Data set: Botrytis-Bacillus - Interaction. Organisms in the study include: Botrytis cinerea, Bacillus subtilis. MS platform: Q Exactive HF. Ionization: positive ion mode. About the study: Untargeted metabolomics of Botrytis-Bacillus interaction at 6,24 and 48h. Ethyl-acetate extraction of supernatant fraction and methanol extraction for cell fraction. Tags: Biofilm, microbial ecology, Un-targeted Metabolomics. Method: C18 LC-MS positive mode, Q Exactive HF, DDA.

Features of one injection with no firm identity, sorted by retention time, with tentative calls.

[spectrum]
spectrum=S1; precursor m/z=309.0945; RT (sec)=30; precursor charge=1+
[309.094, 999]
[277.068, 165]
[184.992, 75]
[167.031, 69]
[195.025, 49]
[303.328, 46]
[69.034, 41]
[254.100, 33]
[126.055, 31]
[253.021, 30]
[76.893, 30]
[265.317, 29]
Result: Tentative composition C13H18NaO7+. A better scan would help confirm this.

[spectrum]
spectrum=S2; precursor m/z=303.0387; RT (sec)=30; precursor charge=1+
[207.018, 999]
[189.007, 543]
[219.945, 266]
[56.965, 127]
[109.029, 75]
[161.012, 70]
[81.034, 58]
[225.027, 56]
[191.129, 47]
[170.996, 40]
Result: Reads as metal adduct ion.

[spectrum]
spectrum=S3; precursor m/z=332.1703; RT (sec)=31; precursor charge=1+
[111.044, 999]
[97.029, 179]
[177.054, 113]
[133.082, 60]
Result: Tentative composition C15H26NO7+.
Annotated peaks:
- 97.029 C5H5O2+
- 111.044 C6H7O2+

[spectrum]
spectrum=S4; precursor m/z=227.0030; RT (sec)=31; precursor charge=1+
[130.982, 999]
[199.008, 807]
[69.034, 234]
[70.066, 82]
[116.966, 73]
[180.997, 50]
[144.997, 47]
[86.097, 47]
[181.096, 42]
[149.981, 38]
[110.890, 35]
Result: Losses from the precursor: CO to 199.008. By mass alone: 69.034 C4H5O+.

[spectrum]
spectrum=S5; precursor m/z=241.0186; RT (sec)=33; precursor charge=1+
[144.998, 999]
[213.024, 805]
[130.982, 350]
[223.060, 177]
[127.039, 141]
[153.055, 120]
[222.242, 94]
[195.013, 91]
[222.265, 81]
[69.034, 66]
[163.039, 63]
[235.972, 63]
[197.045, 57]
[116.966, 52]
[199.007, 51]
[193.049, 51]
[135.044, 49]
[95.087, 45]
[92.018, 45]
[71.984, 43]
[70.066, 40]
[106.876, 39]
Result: Losses from the precursor: CO to 213.024. By mass alone: 127.039 C6H7O3+, 69.034 C4H5O+.

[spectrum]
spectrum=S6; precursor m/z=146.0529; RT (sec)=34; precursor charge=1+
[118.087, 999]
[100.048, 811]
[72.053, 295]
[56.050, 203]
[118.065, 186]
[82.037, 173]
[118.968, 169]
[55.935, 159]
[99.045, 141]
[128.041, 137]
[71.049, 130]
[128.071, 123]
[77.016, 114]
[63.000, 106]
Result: Ion formula C6H9O4+; adduct and structure open. What was isolated is the M+1 isotope of that ion.

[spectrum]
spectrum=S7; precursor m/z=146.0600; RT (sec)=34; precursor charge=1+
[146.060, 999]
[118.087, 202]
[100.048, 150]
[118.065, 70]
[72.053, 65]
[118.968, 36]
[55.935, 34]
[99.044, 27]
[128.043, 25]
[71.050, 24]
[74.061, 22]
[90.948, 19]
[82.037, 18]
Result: Tentative composition C9H8NO+.

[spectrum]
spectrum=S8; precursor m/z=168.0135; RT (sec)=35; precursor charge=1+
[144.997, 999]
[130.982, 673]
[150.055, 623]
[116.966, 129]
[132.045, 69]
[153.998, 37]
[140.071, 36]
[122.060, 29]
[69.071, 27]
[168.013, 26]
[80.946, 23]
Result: Reads as inorganic or metal-containing ion. A better scan would help confirm this.

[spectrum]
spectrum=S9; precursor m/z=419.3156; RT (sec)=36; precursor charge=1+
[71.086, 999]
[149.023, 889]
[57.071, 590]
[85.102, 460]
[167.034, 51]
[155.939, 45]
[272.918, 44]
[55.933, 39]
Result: Ion C26H43O4+, likely [M+H]+ of C26H42O4; structure open. Likely class: Benzene and substituted derivatives.
Chance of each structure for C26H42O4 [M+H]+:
- Diisononyl phthalate, CC(C)CCCCCCOC(=O)c1ccccc1C(=O)OCCCCCCC(C)C (0.30)
- Bis(3,5,5-trimethylhexyl) phthalate, CC(CCOC(=O)c1ccccc1C(=O)OCCC(C)CC(C)(C)C)CC(C)(C)C (0.05)
- bis(2,4-dimethylheptyl) benzene-1,2-dicarboxylate, CCCC(C)CC(C)COC(=O)c1ccccc1C(=O)OCC(C)CC(C)CCC (0.03)
- other (0.62)
Annotated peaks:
- 57.071 C4H9+
- 71.086 C5H11+
- 85.102 C6H13+
- 149.023 C8H5O3+
- 167.034 C8H7O4+

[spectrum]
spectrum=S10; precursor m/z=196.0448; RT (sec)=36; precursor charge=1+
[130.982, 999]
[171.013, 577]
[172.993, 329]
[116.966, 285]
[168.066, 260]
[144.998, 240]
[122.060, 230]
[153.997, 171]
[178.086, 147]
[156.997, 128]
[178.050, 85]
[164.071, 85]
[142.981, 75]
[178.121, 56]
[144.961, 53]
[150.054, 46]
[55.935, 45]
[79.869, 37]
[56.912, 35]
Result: Losses from the precursor: C3H6 to 153.997.

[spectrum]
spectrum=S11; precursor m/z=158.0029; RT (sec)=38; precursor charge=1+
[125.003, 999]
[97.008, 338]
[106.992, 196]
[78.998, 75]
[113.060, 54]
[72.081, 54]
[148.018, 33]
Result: Unknown.

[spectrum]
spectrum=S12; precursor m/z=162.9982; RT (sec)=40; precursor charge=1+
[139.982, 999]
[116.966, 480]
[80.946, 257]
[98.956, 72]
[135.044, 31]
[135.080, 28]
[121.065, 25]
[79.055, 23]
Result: Reads as inorganic or metal-containing ion.

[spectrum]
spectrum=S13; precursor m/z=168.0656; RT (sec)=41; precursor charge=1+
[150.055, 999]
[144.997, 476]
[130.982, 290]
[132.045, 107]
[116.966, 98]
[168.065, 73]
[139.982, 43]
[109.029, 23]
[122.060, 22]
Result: Ion C8H10NO3+, likely [M+H]+ of C8H9NO3; structure open.
Annotated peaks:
- 132.045 C8H6NO+ (2 H2O lost)
- 150.055 C8H8NO2+ (H2O lost)
- 168.065 C8H10NO3+ (precursor)

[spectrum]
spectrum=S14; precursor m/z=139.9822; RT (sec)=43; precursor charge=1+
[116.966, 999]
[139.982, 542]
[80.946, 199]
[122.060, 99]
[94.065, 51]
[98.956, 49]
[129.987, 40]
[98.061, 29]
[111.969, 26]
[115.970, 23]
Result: Reads as inorganic or metal-containing ion.

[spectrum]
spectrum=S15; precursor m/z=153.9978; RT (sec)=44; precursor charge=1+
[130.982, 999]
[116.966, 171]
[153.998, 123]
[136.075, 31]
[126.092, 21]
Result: Reads as inorganic or metal-containing ion.

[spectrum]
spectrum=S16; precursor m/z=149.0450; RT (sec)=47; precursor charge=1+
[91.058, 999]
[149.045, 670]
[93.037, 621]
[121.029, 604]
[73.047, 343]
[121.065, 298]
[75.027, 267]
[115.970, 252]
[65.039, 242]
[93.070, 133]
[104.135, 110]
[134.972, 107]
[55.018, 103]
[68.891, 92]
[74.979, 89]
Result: By mass alone: 55.018 C3H3O+.

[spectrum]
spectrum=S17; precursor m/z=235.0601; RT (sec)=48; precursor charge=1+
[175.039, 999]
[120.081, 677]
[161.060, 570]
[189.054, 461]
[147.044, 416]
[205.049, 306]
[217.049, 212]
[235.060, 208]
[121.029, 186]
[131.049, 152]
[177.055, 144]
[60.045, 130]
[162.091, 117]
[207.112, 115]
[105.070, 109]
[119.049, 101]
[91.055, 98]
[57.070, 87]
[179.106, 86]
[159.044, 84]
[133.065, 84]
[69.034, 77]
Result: Losses from the precursor: CH2O to 205.049, CH2O2 to 189.054, C2H4O2 to 175.039, C2H2O3 to 161.060. By mass alone: 105.070 C8H9+, 91.055 C7H7+, 69.034 C4H5O+, 57.070 C4H9+.

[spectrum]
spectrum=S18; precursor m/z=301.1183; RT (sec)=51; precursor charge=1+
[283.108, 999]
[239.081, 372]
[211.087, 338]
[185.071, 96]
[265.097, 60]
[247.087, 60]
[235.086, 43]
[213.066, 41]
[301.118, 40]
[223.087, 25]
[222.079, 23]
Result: [M+H]+ of C16H16N2O4; best candidate, uncertain: 3,4,5-trihydroxy-1-(9H-pyrido[3,4-b]indol-1-yl)pentan-1-one, O=C(CC(O)C(O)CO)c1nccc2c1[nH]c1ccccc12. Likely class: Harmala alkaloids.
Chance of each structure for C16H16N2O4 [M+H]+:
- 3,4,5-trihydroxy-1-(9H-pyrido[3,4-b]indol-1-yl)pentan-1-one, O=C(CC(O)C(O)CO)c1nccc2c1[nH]c1ccccc12 (0.64)
- 3,4,5-trihydroxy-2-(9H-pyrido[3,4-b]indol-1-yl)pentanal, O=CC(c1nccc2c1[nH]c1ccccc12)C(O)C(O)CO (0.03)
- other (0.33)
Annotated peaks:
- 185.071 C11H9N2O+
- 211.087 C13H11N2O+ (C3H6O3 lost)
- 213.066 C12H9N2O2+ (C4H8O2 lost)
- 239.081 C14H11N2O2+ (C2H6O2 lost)
- 247.087 C16H11N2O+ (3 H2O lost)
- 265.097 C16H13N2O2+ (2 H2O lost)
- 283.108 C16H15N2O3+ (H2O lost)
- 301.118 C16H17N2O4+ (precursor)

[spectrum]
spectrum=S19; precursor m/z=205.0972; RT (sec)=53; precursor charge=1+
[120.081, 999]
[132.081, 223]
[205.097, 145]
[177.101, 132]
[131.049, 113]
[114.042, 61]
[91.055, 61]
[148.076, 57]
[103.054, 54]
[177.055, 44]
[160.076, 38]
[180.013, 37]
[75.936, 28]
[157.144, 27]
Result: Tentatively O=C1CNC(=O)C(Cc2ccccc2)N1 or a related isomer (C11H12N2O2, [M+H]+). Likely class: Carboxylic acids and derivatives.
Chance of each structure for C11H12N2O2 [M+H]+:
- O=C1CNC(=O)C(Cc2ccccc2)N1 (0.58)
- other (0.42)
Annotated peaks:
- 91.055 C7H7+
- 103.054 C8H7+
- 120.081 C8H10N+ (C3H3NO2 lost)
- 131.049 C9H7O+ (C2H6N2O lost)
- 132.081 C9H10N+ (C2H3NO2 lost)
- 148.076 C9H10NO+ (C2H3NO lost)
- 205.097 C11H13N2O2+ (precursor)

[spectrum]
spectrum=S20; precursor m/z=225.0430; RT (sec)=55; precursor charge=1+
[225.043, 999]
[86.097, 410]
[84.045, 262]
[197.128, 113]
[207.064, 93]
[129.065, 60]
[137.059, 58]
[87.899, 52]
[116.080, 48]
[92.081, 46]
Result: By mass alone: 84.045 C4H6NO+.

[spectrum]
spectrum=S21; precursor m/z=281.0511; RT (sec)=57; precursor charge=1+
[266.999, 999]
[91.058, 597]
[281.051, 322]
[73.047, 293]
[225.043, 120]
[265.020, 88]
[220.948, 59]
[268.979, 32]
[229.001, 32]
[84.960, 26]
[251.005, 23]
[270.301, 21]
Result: Reads as siloxane background ion.

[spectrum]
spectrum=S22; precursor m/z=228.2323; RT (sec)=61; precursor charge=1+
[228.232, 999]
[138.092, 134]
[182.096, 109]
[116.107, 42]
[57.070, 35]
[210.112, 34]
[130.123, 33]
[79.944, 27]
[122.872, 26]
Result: Tentative composition C14H30NO+. A better scan would help confirm this.
